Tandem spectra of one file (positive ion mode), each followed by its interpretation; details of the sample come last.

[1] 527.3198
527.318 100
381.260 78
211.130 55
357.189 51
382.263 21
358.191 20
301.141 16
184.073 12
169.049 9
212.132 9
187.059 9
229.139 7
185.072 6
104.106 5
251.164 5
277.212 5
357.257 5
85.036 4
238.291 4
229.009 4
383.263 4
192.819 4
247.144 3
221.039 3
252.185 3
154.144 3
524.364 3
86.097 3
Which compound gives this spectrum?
Likely Rha-C10-C10, CCCCCCCC(CC(=O)O)OC(=O)CC(CCCCCCC)OC1OC(C)C(O)C(O)C1O or a close isomer (C26H48O9, [M+Na]+). tR 450 s.
Peak formulas, by exact mass: 527.318 C26H48NaO9+ precursor; 381.260 C20H38NaO5+ loss of C6H10O4; 277.212 C16H30NaO2+; 251.164 C15H23O3+; 229.139 C10H22NaO4+; 211.130 C10H20NaO3+; 184.073 C9H12O4+•; 169.049 C8H9O4+
Ranked candidates for C26H48O9 [M+Na]+: Rha-C10-C10, CCCCCCCC(CC(=O)O)OC(=O)CC(CCCCCCC)OC1OC(C)C(O)C(O)C1O (0.77); not listed (0.23)

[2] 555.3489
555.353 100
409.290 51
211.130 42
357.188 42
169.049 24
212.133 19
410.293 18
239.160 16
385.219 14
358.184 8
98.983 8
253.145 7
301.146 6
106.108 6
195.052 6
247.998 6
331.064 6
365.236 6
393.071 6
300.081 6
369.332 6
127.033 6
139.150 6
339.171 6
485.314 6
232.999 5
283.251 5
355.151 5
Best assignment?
[M+Na]+ of C28H52O9; a weak lead is CCCCCCCCCC(CC(=O)O)OC(=O)CC(CCCCCCC)OC1OC(C)C(O)C(O)C1O or something close to it. Class: Fatty Acyls. This scan alone may not settle the call. tR 494 s.
Peak formulas, by exact mass: 555.353 C28H52NaO9+ precursor; 409.290 C22H42NaO5+ loss of C6H10O4; 301.146 C11H25O9+; 239.160 C12H24NaO3+; 211.130 C10H20NaO3+; 169.049 C8H9O4+
Ranked candidates for C28H52O9 [M+Na]+: CCCCCCCCCC(CC(=O)O)OC(=O)CC(CCCCCCC)OC1OC(C)C(O)C(O)C1O (0.32); CCCCCCCCCC(CC(=O)OC(CCCCCCC)CC(=O)O)OC1OC(C)C(O)C(O)C1O (0.12); not listed (0.56)

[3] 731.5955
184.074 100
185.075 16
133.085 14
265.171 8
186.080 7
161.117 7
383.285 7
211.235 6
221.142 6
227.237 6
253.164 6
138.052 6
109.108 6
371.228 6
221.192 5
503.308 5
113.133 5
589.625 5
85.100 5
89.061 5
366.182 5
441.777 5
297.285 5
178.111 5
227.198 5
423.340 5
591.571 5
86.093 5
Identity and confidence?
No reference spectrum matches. No formula scored well. Small ions: 113.133 C8H17+, 89.061 C4H9O2+, 85.100 C6H13+. tR 529 s.

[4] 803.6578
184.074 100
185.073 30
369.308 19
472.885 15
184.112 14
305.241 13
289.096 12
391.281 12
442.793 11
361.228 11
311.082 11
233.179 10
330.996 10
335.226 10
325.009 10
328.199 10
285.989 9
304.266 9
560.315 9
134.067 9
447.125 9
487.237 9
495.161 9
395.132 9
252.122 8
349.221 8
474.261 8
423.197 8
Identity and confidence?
Tentative composition C45H92N2O7P+. This scan alone may not settle the call. tR 492 s.
Peak formulas, by exact mass: 369.308 C21H41N2O3+; 252.122 C13H18NO4+; 184.112 C13H14N+

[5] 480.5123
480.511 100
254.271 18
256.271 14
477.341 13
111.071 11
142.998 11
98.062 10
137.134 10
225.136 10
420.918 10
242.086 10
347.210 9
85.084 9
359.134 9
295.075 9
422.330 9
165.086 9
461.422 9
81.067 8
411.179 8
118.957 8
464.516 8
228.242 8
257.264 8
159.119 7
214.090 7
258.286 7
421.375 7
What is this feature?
Tentative composition C32H66NO+. This scan alone may not settle the call. tR 537 s.

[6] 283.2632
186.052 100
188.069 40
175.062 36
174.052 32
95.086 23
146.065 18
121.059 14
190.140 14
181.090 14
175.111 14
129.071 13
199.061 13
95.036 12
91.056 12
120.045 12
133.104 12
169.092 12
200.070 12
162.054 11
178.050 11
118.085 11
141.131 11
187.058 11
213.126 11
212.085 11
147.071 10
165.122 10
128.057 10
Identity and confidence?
Tentative composition C18H35O2+. Some main peaks are unassigned, so the spectrum may be mixed. tR 458 s.

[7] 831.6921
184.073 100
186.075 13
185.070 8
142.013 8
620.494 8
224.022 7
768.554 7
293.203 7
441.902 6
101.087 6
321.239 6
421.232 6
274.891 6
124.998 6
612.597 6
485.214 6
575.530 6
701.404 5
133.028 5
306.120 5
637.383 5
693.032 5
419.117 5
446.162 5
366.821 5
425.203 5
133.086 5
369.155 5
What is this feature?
Tentative composition C47H96N2O7P+. tR 465 s.
Peak formulas, by exact mass: 575.530 C33H72N2O3P+; 185.070 C11H9N2O+; 184.073 C5H15NO4P+; 142.013 C5H4NO4+; 133.028 C8H5O2+; 124.998 C4HN2O3+

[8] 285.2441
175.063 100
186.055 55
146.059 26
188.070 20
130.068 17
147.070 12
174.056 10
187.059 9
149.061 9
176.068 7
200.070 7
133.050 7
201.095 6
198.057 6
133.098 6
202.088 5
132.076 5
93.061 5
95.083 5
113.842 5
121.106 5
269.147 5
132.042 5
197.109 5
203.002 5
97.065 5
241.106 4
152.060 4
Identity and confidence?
Tentative composition C17H33O3+. This scan alone may not settle the call. Some main peaks are unassigned, so the spectrum may be mixed. tR 438 s.

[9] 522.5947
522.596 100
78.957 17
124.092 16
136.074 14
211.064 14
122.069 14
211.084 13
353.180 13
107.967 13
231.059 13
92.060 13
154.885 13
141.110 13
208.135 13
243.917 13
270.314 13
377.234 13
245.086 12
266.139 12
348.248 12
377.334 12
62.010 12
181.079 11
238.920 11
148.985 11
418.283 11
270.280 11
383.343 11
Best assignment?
Tentative composition C36H76N+. This scan alone may not settle the call. Some main peaks are unassigned, so the spectrum may be mixed. tR 519 s.

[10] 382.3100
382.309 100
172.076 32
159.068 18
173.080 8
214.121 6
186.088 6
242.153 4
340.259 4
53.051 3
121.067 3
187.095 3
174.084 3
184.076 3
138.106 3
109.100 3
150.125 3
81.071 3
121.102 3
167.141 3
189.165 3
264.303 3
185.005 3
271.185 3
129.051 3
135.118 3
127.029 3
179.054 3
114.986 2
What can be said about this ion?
Tentative composition C26H40NO+. tR 529 s.
Peak formulas, by exact mass: 382.309 C26H40NO+ precursor; 242.153 C16H20NO+ loss of C10H20; 214.121 C14H16NO+ loss of C12H24; 189.165 C14H21+ loss of C12H19NO; 184.076 C12H10NO+ loss of C14H30; 172.076 C11H10NO+; 159.068 C10H9NO+•; 121.102 C9H13+; 81.071 C6H9+
Ranked candidates for C26H39NO [M+H]+: 1-propyl-2-[(E)-tetradec-1-enyl]quinolin-4-one, CCCCCCCCCCCCC=Cc1cc(=O)c2ccccc2n1CCC (0.09); 2-[(E)-dodec-1-enyl]-1-pentylquinolin-4-one, CCCCCCCCCCC=Cc1cc(=O)c2ccccc2n1CCCCC (0.08); not listed (0.83)

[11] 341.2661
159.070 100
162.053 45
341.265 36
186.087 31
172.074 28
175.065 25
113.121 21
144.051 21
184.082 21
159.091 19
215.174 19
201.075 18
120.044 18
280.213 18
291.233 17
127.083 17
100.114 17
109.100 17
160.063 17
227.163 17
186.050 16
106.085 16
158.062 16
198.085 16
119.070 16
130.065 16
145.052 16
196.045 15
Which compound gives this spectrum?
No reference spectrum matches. No formula scored well. Small ions: 130.065 C9H8N+, 119.070 C5H11O3+, 106.085 C4H12NO2+. Commonly read as 130.065 (indole methylene), though other structures fit. tR 471 s.

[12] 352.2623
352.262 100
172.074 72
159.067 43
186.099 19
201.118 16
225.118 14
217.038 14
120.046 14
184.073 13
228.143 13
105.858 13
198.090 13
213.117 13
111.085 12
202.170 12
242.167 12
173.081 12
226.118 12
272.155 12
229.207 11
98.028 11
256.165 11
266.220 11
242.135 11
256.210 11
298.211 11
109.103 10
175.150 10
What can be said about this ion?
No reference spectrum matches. No formula scored well. tR 452 s.

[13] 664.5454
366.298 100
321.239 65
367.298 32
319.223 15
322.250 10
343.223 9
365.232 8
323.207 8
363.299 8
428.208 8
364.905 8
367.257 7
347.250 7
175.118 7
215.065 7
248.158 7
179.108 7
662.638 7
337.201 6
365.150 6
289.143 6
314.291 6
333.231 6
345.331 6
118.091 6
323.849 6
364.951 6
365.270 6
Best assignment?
Tentative composition C40H74NO6+. This scan alone may not settle the call. tR 467 s.

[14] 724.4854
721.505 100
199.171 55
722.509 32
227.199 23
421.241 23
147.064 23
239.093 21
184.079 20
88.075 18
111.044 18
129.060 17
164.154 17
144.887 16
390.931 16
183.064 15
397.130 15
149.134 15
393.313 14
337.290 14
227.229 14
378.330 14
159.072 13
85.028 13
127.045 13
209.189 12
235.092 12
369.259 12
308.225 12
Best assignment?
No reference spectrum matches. No formula scored well. Small ions: 88.075 C4H10NO+, 85.028 C4H5O2+. tR 505 s.

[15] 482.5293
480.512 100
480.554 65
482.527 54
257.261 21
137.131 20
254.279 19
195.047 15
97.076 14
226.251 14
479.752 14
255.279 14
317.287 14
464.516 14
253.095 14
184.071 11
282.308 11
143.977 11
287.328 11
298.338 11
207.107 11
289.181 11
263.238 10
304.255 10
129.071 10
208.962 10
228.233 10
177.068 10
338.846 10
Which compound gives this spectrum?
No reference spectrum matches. No formula scored well. Losses from the precursor: H2O to 464.516. Small ions: 97.076 C5H9N2+. tR 533 s.

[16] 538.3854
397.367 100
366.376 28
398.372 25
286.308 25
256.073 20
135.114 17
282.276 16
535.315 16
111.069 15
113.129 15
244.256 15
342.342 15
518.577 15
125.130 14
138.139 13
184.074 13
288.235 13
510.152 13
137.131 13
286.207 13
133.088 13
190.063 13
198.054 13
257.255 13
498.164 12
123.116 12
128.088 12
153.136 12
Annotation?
Tentative composition C27H57NO7P+. tR 537 s.

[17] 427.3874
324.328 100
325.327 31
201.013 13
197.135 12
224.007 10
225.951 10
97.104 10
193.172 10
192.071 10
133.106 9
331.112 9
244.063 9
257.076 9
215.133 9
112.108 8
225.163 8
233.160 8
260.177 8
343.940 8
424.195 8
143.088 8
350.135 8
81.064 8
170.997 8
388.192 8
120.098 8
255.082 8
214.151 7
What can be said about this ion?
C25H51N2O3+; most likely C25H50N2O3 as [M+H]+. No structure assigned. This scan alone may not settle the call. tR 442 s.
Peak formulas, by exact mass: 324.328 C21H42NO+ loss of C4H9NO2; 225.163 C17H21+
Ranked candidates for C25H50N2O3 [M+H]+: carboxymethyl-dimethyl-[3-(octadecanoylamino)propyl]azanium, CCCCCCCCCCCCCCCCCC(=O)NCCC[N+](C)(C)CC(=O)[O-] (0.36); CC(C)CCCCCCCCCCCCCCC(=O)NCCC[N+](C)(C)CC(=O)[O-] (0.08); not listed (0.56)

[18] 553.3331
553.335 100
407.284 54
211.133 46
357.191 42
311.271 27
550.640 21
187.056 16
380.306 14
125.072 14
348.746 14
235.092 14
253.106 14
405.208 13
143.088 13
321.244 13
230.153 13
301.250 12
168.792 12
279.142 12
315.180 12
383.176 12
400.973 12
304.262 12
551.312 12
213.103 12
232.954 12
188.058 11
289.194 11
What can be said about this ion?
Tentative composition C26H45N6O7+. This spectrum alone may not be enough to confirm it. tR 475 s.
Peak formulas, by exact mass: 553.335 C26H45N6O7+ precursor; 407.284 C18H39N4O6+ loss of C8H6N2O; 405.208 C15H29N6O7+ loss of C11H16; 380.306 C25H38N3+ loss of CH7N3O7; 357.191 C18H29O7+ loss of C8H16N6; 304.262 C20H34NO+; 289.194 C22H25+; 230.153 C15H20NO+; 213.103 C13H13N2O+; 211.133 C12H19O3+; 125.072 C6H9N2O+

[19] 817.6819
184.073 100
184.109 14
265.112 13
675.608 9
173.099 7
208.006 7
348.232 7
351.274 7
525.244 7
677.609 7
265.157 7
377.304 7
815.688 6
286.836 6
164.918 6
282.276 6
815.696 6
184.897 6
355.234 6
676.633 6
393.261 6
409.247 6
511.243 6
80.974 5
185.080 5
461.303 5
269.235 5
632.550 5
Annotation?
C46H94N2O7P+; most likely C46H90NO7P as [M+NH4]+. No structure assigned. tR 501 s.
Peak formulas, by exact mass: 676.633 C40H87NO4P+ loss of C6H7NO3; 461.303 C24H46O6P+; 377.304 C24H41O3+; 355.234 C15H36N2O5P+; 185.080 C9H13O4+; 184.109 C6H19NO3P+; 184.073 C5H15NO4P+; 80.974 H2O3P+

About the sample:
Organism: Pseudomonas aeruginosa
Mass spectrometer: maXis
Treatment: bicarbonate
Strain: PACF09
Data set: Bicarbonate and Pseudomonas 3D
